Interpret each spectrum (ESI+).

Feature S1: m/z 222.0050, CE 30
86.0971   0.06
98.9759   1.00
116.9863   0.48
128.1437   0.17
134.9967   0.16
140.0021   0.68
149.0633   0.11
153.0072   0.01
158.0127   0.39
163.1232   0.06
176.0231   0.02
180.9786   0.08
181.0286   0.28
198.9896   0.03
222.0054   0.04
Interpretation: Probably not a sample metabolite as such: calcium adduct ion, CaC6H9NO4Na+. The spectrum may be mixed. Retention time: 8.3 min.

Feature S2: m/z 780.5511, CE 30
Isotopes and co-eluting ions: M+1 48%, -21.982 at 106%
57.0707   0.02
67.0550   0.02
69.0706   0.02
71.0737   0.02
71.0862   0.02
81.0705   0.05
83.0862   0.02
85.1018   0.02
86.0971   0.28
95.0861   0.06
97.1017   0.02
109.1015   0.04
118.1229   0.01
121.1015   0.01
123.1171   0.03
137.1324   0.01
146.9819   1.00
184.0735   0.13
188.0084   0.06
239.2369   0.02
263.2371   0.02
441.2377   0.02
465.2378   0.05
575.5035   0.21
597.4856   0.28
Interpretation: Likely formula C42H80NO8P ([M+Na]+, ion C42H80NNaO8P+). Likely class: Glycerophospholipids. Retention time: 8.3 min.
Fragment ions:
- m/z 465.2378 C23H39NaO6P+
- m/z 188.0084 C4H8NNaO4P+
- m/z 146.9819 C2H5NaO4P+
- m/z 95.0861 C7H11+
- m/z 86.0971 C5H12N+
- m/z 81.0705 C6H9+

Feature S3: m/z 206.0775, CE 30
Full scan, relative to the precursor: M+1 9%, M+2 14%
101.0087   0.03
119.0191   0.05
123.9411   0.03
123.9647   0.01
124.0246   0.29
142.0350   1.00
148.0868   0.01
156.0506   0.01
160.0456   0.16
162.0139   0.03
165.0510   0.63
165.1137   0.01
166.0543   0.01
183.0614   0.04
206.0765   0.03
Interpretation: Probably not a sample metabolite as such: magnesium adduct ion, MgC8H12N3O2+. Retention time: 8.3 min.

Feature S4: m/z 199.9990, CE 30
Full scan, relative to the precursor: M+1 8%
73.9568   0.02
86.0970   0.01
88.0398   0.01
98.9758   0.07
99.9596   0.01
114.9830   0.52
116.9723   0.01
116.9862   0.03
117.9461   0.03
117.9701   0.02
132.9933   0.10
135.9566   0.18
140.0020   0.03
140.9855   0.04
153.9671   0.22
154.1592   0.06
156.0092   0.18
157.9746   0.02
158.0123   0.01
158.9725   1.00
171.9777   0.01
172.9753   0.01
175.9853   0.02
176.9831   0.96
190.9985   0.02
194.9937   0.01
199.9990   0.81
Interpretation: Likely inorganic or metal-containing ion. Retention time: 8.3 min.

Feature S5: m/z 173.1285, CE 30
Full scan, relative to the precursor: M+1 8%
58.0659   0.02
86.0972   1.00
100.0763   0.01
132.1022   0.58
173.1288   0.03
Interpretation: Composition C8H17N2O2+; not identified further. Likely class: Carboxylic acids and derivatives. A better scan would help confirm this. Retention time: 8.3 min.
Fragment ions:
- m/z 173.1288 precursor
- m/z 132.1022 C6H14NO2+ (loss of C2H3N)
- m/z 86.0972 C5H12N+ (loss of C3H5NO2)

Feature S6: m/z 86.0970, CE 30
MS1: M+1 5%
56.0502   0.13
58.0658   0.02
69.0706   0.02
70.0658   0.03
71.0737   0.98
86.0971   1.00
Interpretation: Tentative composition C5H12N+. Retention time: 8.3 min.
Fragment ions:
- m/z 86.0971 precursor
- m/z 56.0502 C3H6N+ (loss of C2H6)
Structure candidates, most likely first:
- 0.17 n,n,n-trimethylethenaminium, C=C[N+](C)(C)C as [M]+
- 0.07 diethyl(methanidylidene)azanium, [CH-]=[N+](CC)CC as [M+H]+
- 0.03 N-ethenyl-N-methylethanamine, C=CN(C)CC as [M+H]+
- 0.73 none of these

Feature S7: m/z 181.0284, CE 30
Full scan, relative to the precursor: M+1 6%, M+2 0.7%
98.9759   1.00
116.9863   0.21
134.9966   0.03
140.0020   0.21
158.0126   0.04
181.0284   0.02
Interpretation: Probably not a sample metabolite as such: calcium adduct ion, CaC6H9N2O2+. Retention time: 8.3 min.

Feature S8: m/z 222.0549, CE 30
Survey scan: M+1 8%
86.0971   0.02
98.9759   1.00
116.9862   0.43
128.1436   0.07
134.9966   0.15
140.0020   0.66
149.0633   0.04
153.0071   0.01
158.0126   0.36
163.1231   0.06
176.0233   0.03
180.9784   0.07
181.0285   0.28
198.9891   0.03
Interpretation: Probably not a sample metabolite as such: calcium adduct ion, CaC8H12N3O2+. Retention time: 8.3 min.

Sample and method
Source: Mus musculus
Instrument: Thermo Q Exactive HF-X Orbitrap
This injection: treatment: fasting 18 h; genotype: hepatic Pptc7 knockout; extract: acetonitrile/methanol/water 4/4/2; material: Liver; method: HILIC positive mode; chromatography: HILIC; Merck ZIC-HILIC (2.1x100 mm, 3.5 μm)
Project: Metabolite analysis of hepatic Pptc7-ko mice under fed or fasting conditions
